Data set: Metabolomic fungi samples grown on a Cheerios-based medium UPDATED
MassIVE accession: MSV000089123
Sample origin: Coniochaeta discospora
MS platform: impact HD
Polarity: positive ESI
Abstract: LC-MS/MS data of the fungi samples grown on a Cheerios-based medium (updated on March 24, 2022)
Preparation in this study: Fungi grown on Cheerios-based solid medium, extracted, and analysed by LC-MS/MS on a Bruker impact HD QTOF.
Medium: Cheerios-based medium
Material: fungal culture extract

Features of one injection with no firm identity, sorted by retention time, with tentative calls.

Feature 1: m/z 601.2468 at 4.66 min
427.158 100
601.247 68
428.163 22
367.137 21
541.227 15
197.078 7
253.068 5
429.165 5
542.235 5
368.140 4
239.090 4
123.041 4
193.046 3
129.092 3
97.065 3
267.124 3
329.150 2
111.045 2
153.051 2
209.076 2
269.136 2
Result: Precursor loses C2H4O2 to 541.227. No formula scored well. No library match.

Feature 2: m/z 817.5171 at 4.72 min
256.166 100 C12H22N3O3+
100.112 52 C6H14N+
817.518 45 C41H69N8O9+ (precursor)
562.360 40 C29H48N5O6+
435.261 29
690.418 28 C34H56N7O8+
383.266 27
257.169 14
227.176 13 C12H23N2O2+
563.363 13
407.265 10
691.422 10
436.262 8
563.323 7 C31H47O9+
156.102 6 C8H14NO2+
308.197 5 C16H26N3O3+
384.270 5
336.195 5 C18H22N7+
564.363 4
463.291 3
689.459 3
433.282 3
591.349 3
210.151 3
225.124 3
564.328 3
662.422 3
101.115 3
185.130 3
535.325 3
128.107 3
451.293 2
228.175 2
718.449 2
199.144 2
Result: Tentative composition C41H69N8O9+.

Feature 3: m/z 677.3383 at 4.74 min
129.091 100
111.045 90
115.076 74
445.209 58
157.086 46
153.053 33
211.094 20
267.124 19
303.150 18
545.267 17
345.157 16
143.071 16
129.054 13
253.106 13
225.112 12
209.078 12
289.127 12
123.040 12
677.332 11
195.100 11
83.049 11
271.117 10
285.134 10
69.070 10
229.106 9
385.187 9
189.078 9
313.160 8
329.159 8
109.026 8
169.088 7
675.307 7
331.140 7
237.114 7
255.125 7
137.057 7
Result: Low-mass fragments fit 157.086 C8H13O3+, 143.071 C7H11O3+, 115.076 C6H11O2+, 111.045 C6H7O2+, 83.049 C5H7O+, 69.070 C5H9+. No formula scored well. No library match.

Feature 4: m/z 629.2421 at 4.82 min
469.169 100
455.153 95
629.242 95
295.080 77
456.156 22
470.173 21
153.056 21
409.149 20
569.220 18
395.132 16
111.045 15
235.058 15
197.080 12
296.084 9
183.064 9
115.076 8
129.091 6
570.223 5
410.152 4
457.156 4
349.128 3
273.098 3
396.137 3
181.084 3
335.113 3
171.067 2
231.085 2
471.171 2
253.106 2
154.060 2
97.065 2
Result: Precursor loses C2H4O2 to 569.220. Low-mass fragments fit 153.056 C8H9O3+, 129.091 C7H13O2+, 115.076 C6H11O2+, 111.045 C6H7O2+. No formula scored well. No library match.

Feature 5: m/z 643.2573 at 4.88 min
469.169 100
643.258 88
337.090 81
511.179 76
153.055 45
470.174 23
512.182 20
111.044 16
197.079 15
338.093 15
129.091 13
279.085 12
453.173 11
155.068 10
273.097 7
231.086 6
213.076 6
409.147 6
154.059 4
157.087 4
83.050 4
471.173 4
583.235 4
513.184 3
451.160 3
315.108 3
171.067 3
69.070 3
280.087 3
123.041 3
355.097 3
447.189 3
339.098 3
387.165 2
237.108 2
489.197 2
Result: Low-mass fragments fit 129.091 C7H13O2+, 111.044 C6H7O2+. No formula scored well. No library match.

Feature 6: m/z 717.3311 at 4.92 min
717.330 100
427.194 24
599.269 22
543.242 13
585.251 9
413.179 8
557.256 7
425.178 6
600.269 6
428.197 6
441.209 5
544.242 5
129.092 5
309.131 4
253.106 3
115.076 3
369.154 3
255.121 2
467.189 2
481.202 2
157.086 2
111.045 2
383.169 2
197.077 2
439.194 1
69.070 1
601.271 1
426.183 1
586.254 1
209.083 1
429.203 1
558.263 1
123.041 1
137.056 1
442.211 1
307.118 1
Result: Low-mass fragments fit 157.086 C8H13O3+, 129.092 C7H13O2+, 115.076 C6H11O2+, 69.070 C5H9+. No formula scored well. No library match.

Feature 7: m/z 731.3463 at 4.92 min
731.346 100 C33H56NaO16+ (precursor)
599.269 24 C27H44NaO13+
137.057 20 C6H10NaO2+
123.039 18
209.078 16
427.197 15 C21H31O9+
441.210 13 C20H34NaO9+
223.096 12
237.110 12 C11H18NaO4+
311.154 11
195.099 11 C9H16NaO3+
309.132 11 C14H22NaO6+
557.251 11
481.207 11 C22H34NaO10+
181.085 9 C8H14NaO3+
729.381 9
428.201 9
221.114 9 C11H18NaO3+
99.046 8
193.083 8
255.122 8
613.285 8
385.185 8
415.202 8
329.160 7 C16H25O7+
197.079 7 C8H14NaO4+
235.097 7 C13H15O4+
129.092 6
296.157 6 C23H20+•
253.139 6
483.226 6
327.141 6
369.192 6 C19H29O7+
295.145 6
455.224 6
353.207 6
Result: Ion C33H56NaO16+, likely [M+Na]+ of C33H56O16; structure open. A better scan would help confirm this.

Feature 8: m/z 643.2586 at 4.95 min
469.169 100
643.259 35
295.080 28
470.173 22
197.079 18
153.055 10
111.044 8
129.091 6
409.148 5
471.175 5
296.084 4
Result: Low-mass fragments fit 153.055 C8H9O3+, 129.091 C7H13O2+, 111.044 C6H7O2+. No formula scored well. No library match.
